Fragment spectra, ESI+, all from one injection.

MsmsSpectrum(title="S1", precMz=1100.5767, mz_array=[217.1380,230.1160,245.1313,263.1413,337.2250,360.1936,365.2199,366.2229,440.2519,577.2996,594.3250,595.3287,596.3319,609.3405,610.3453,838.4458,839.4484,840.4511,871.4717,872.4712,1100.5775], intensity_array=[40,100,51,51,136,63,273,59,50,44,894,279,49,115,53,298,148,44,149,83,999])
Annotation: Composition C55H78N11O13+; not identified further. Likely class: Carboxylic acids and derivatives. Confidence 0.98. RT = 218 s

MsmsSpectrum(title="S2", precMz=790.4138, mz_array=[70.0729,120.0844,136.0794,155.0829,217.1337,229.1581,233.1316,245.1301,261.1258,270.1476,286.1788,287.1821,337.2273,383.2301,384.2343,390.1795,408.1946,505.2441,530.3002,531.2999,562.2684,627.3560,790.4141], intensity_array=[63,71,87,116,61,584,166,64,183,51,253,51,53,999,234,42,97,74,155,48,59,78,942], annotation=["","","","C7H11N2O2+","C13H17N2O+","C16H21O+","C18H17+","C14H17N2O2+","","","","","C22H29N2O+","","","","","","","","C30H36N5O6+","","C41H56N7O9+ precursor"])
Annotation: Likely CCC(C)C(NC(=O)C1CCCN1C(=O)CNC(=O)C1CCCN1C(=O)C(Cc1ccccc1)NC(=O)C1CCCN1C(=O)C(N)Cc1ccc(O)cc1)C(=O)O or a close isomer (C41H55N7O9, [M+H]+). Confidence 0.71. RT = 223 s.
Chance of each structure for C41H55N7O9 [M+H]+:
- CCC(C)C(NC(=O)C1CCCN1C(=O)CNC(=O)C1CCCN1C(=O)C(Cc1ccccc1)NC(=O)C1CCCN1C(=O)C(N)Cc1ccc(O)cc1)C(=O)O (0.71)
- none of these (0.29)

MsmsSpectrum(title="S3", precMz=552.3757, mz_array=[70.0710,136.0786,155.0868,183.1531,211.1475,212.1504,213.0894,229.1576,230.1166,230.1603,235.1464,244.1314,263.1421,306.2202,324.2256,326.2076,337.2267,439.2998,550.7701,552.3792], intensity_array=[162,67,91,360,449,71,41,999,133,127,41,49,48,44,85,42,71,58,58,153], annotation=["","","C12H11+","","C16H19+","","","","","","C18H19+","","C19H19O+","","C12H30N5O5+","C16H28N3O4+","","","","C28H50N5O6+ precursor"])
Annotation: Ion C28H50N5O6+, likely [M+H]+ of C28H49N5O6; structure open. Confidence 0.88. RT = 225 s.
Chance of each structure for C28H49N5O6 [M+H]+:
- CC(C)CC(N)C(=O)N1CCCC1C(=O)NC(CC(C)C)C(=O)N1CCCC1C(=O)NC(CC(C)C)C(=O)O (0.11)
- CCC(C)C(N)C(=O)N1CCCC1C(=O)NC(C(=O)N1CCCC1C(=O)NC(C(=O)O)C(C)CC)C(C)CC (in silico) (0.04)
- none of these (0.85)

MsmsSpectrum(title="S4", precMz=671.4127, mz_array=[199.1480,217.1369,245.1312,279.1739,360.1937,376.2250,377.2285,473.2770,474.2803,475.2828], intensity_array=[41,56,78,61,58,180,45,999,300,49], annotation=["C15H19+","","C19H17+","C20H23O+","","","","C25H37N4O5+","",""])
Annotation: [M+H]+ of C35H54N6O7; a weak lead is CC(C)CC(NC(=O)C(Cc1ccccc1)NC(=O)C1CCCN1C(=O)C1CCCN1C(=O)C(NC(=O)C(N)C(C)C)C(C)C)C(=O)O or something close to it. Likely class: Polypeptides. Confidence 0.58. RT = 227 s.
Chance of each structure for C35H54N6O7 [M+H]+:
- CC(C)CC(NC(=O)C(Cc1ccccc1)NC(=O)C1CCCN1C(=O)C1CCCN1C(=O)C(NC(=O)C(N)C(C)C)C(C)C)C(=O)O (0.58)
- CCC(C)C(NC(=O)C(Cc1ccccc1)NC(=O)C1CCCN1C(=O)C1CCCN1C(=O)C(NC(=O)C(N)C(C)C)C(C)C)C(=O)O (in silico) (0.05)
- none of these (0.37)

MsmsSpectrum(title="S5", precMz=889.4818, mz_array=[217.1371,229.1575,235.1458,245.1310,263.1420,286.1786,360.1946,383.2307,384.2333,399.2042,530.2991,627.3505,628.3525,790.4112,889.4832], intensity_array=[97,226,40,102,103,111,85,999,205,65,52,395,124,43,298], annotation=["","","C13H19N2O2+","","","","","","","","","","","C41H56N7O9+ loss of C5H9NO","C46H65N8O10+ precursor"])
Annotation: [M+H]+ of C46H64N8O10; a weak lead is CCC(C)C(NC(=O)C1CCCN1C(=O)CNC(=O)C1CCCN1C(=O)C(Cc1ccccc1)NC(=O)C1CCCN1C(=O)C(Cc1ccc(O)cc1)NC(=O)C(N)C(C)C)C(=O)O or something close to it. Likely class: Carboxylic acids and derivatives. Confidence 0.51. RT = 230 s.
Chance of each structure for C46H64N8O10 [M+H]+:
- CCC(C)C(NC(=O)C1CCCN1C(=O)CNC(=O)C1CCCN1C(=O)C(Cc1ccccc1)NC(=O)C1CCCN1C(=O)C(Cc1ccc(O)cc1)NC(=O)C(N)C(C)C)C(=O)O (0.38)
- none of these (0.62)

MsmsSpectrum(title="S6", precMz=433.1450, mz_array=[171.0480,172.0515,181.0692,199.0787,200.0828,394.1963], intensity_array=[568,74,109,999,214,78], annotation=["C8H11O2S+","","C10H13OS+","C10H15O2S+","",""])
Annotation: Likely CCOc1ccc2ccccc2c1C(=O)NC(C(=O)O)C1NC(C(=O)O)C(C)(C)S1 (C21H24N2O6S, [M+H]+). Confidence 0.70. RT = 248 s.
Chance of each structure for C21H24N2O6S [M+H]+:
- CCOc1ccc2ccccc2c1C(=O)NC(C(=O)O)C1NC(C(=O)O)C(C)(C)S1 (0.70)
- none of these (0.30)

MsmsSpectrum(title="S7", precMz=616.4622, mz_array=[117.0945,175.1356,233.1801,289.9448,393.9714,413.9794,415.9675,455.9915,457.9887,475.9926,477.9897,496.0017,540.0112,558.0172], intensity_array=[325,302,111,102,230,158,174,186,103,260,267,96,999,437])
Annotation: Composition C30H66NO11+; not identified further. Some main peaks are unassigned, so the spectrum may be mixed. RT = 295 s

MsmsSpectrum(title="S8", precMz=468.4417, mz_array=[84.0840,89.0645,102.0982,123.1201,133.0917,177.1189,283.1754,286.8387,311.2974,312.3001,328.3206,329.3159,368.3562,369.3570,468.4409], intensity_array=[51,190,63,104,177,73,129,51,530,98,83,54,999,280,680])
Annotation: Composition C29H58NO3+; not identified further. A better scan would help confirm this. Some main peaks are unassigned, so the spectrum may be mixed. RT = 379 s

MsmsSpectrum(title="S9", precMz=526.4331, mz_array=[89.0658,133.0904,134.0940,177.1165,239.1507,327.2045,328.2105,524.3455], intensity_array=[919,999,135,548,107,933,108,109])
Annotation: Composition C27H60NO8+; not identified further. A better scan would help confirm this. Some main peaks are unassigned, so the spectrum may be mixed. RT = 395 s

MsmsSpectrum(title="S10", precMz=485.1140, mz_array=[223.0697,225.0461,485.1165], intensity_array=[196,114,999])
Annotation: Reads as siloxane background ion. Confidence 0.95. RT = 402 s

MsmsSpectrum(title="S11", precMz=540.4484, mz_array=[89.0648,133.0894,177.1158,281.2977,282.2812,283.2851,299.3077,300.3121,327.2049], intensity_array=[79,86,62,188,999,305,219,82,65], annotation=["","","","","C18H36NO+","","","",""])
Annotation: Best ion formula, uncertain: C28H62NO8+. Confidence 0.54. RT = 415 s

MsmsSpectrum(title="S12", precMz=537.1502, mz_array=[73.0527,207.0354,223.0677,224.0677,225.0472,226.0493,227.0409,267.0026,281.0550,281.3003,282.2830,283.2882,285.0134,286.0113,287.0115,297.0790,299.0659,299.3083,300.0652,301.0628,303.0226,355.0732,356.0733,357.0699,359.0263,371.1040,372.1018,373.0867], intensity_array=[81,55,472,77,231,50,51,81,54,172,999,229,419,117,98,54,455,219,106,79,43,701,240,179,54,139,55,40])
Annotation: Reads as siloxane background ion. A better scan would help confirm this. Confidence 0.93. RT = 433 s

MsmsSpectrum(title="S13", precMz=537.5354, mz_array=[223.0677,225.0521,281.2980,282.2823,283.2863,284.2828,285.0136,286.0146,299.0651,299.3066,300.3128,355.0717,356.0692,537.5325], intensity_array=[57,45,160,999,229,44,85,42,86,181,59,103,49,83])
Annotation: Composition C34H69N2O2+; not identified further. A better scan would help confirm this. Some main peaks are unassigned, so the spectrum may be mixed. RT = 443 s

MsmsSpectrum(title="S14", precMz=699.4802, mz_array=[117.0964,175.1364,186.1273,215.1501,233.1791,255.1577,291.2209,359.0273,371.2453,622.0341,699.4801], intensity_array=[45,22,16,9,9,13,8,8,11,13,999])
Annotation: Reads as siloxane background ion. A better scan would help confirm this. Confidence 0.90. RT = 446 s

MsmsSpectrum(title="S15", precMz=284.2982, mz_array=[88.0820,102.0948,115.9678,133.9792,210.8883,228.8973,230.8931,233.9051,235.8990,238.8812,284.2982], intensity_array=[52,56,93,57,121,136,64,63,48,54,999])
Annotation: Reads as inorganic or metal-containing ion. A better scan would help confirm this. Confidence 0.77. RT = 448 s

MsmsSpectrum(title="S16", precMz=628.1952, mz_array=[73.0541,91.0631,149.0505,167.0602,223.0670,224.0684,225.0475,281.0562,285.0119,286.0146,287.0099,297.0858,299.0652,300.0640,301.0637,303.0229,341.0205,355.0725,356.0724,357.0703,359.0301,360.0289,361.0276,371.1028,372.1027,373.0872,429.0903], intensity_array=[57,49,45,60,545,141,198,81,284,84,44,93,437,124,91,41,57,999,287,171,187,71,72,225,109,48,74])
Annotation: Reads as siloxane background ion. Confidence 0.95. RT = 457 s

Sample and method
Organism: Staphylococcus aureus
Mass spectrometer: maXis
Preparation in this study: Untargeted reversed-phase C18 HRLC-MS/MS on a maXis instrument.
Medium: CA-MHB
Method: RP-C18 untargeted HRLC-MS/MS, maXis
Dataset: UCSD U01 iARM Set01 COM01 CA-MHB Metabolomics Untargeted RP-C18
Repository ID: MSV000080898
